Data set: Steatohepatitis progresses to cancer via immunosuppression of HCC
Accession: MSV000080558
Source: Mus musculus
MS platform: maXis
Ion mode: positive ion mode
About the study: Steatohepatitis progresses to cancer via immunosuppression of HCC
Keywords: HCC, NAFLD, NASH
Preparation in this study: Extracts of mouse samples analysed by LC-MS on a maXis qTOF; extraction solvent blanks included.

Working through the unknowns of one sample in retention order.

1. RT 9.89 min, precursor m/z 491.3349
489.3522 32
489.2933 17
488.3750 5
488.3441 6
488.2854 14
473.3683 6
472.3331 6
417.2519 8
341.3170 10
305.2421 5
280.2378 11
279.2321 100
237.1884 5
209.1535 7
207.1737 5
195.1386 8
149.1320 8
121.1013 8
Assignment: Ion formula probably C29H47O6+. This ion alone may not settle the call.
Annotated peaks: 121.1013 C9H13+ | 149.1320 C11H17+ | 195.1386 C12H19O2+ | 207.1737 C14H23O+ | 209.1535 C13H21O2+ | 279.2321 C18H31O2+

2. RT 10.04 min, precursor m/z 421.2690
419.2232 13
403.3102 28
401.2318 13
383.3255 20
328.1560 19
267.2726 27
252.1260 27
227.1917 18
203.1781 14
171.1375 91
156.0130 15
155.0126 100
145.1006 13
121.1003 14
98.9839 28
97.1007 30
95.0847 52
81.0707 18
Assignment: Ion formula probably C21H42O6P+. This scan alone may not settle the call.

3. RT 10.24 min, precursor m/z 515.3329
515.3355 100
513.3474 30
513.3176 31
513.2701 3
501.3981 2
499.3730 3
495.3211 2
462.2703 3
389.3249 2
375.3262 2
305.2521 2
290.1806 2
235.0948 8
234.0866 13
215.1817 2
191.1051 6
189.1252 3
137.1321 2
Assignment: Ion formula probably C29H48NaO6+. This scan alone may not settle the call.

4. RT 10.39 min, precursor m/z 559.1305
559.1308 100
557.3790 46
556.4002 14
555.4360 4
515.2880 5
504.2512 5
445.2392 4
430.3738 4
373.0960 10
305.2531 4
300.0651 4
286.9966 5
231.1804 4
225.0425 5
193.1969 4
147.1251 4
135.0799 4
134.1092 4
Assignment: No confident formula. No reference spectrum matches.

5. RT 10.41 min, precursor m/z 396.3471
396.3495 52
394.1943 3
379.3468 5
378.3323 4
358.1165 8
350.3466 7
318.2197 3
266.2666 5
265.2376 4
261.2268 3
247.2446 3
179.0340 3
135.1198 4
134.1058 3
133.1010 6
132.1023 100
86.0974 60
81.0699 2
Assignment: A weak lead: FA 18:1 amide of leucine, C24H45NO3, [M+H]+. This scan alone may not settle the call.
Annotated peaks: 86.0974 C5H12N+ | 132.1023 C6H14NO2+ | 133.1010 C10H13+ | 396.3495 C24H46NO3+ (precursor)

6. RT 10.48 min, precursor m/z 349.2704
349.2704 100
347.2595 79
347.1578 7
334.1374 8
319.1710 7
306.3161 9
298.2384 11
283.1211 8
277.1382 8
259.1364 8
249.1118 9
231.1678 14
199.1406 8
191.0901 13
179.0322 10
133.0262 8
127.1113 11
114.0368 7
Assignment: Ion formula probably C20H38NaO3+. This ion alone may not settle the call.

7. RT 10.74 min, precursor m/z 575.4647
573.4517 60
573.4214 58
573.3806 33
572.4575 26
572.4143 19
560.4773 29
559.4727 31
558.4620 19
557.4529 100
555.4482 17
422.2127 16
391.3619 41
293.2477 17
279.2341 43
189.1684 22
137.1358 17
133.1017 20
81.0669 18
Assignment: Precursor loses H2O to 557.4529. Low-mass fragments fit 133.1017 C10H13+. No confident formula. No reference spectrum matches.

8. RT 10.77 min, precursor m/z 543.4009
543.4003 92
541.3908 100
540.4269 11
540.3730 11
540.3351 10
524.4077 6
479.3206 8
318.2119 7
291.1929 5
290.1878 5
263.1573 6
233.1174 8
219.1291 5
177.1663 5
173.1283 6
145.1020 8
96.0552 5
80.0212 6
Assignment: Low-mass fragments fit 145.1020 C11H13+, 96.0552 C4H6N3+. No confident formula. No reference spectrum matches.
